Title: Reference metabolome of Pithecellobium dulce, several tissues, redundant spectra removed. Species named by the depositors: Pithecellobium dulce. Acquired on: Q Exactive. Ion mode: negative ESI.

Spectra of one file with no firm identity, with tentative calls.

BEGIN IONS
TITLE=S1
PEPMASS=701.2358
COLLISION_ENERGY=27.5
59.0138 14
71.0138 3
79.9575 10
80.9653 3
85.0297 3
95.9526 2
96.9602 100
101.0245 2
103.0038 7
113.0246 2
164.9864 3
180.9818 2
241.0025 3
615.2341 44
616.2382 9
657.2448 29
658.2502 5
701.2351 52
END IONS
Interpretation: Fragments with one fitting formula: 103.0038 C3H3O4-, 59.0138 C2H3O2-. No formula scored well. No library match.

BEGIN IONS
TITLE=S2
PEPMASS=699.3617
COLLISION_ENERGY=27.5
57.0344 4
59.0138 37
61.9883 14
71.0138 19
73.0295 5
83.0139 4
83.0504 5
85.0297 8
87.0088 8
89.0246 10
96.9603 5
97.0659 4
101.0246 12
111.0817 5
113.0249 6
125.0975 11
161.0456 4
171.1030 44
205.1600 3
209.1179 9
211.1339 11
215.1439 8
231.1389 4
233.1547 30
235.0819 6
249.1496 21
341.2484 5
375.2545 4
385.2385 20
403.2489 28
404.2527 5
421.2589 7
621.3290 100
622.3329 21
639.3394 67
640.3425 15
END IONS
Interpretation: Fragments with one fitting formula: 171.1030 C9H15O3-, 125.0975 C8H13O-, 113.0249 C5H5O3-, 111.0817 C7H11O-, 101.0246 C4H5O3-, 89.0246 C3H5O3-, 87.0088 C3H3O3-, 85.0297 C4H5O2-, 73.0295 C3H5O2-, 71.0138 C3H3O2-, 59.0138 C2H3O2-. No formula scored well. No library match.

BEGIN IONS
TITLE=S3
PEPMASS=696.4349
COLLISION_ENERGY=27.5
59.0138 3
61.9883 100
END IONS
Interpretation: Tentative composition C37H62NO11-. Estimated probability 0.60.
